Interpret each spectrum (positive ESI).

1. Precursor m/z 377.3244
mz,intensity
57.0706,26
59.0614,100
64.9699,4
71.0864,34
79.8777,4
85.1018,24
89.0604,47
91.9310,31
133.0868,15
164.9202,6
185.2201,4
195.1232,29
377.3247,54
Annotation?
Low-mass fragments fit 89.0604 C4H9O2+, 71.0864 C5H11+, 59.0614 C2H7N2+. It comes off at 4.0 min.

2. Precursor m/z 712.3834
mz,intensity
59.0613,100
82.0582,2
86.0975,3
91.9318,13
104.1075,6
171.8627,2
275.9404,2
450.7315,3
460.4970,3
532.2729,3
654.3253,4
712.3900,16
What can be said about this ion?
Low-mass fragments fit 104.1075 C5H14NO+, 59.0613 C2H7N2+. It comes off at 4.1 min.

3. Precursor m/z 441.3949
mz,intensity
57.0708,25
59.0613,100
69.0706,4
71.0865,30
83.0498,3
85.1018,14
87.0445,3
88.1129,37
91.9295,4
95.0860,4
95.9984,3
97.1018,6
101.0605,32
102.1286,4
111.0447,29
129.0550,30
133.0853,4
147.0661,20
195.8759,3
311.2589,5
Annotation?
Fragment formulas: 129.0550 C6H9O3+, 111.0447 C6H7O2+, 101.0605 C5H9O2+, 71.0865 C5H11+. C27H53O4+; most likely C27H52O4 as [M+H]+. No structure assigned. Class: Fatty Acyls. It comes off at 4.1 min.
Structure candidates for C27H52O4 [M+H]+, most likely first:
  CCCCCCCCCCCCCOC(=O)CCCCC(=O)OCCCCCCCC (in silico), p=0.14
  something else, p=0.86

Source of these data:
Organism: Homo sapiens
MS platform: Q-Exactive
Preparation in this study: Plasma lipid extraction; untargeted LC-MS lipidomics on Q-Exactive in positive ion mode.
Sample: method: positive mode LC-MS, Q-Exactive; clinical group: normal control; material: plasma
Study: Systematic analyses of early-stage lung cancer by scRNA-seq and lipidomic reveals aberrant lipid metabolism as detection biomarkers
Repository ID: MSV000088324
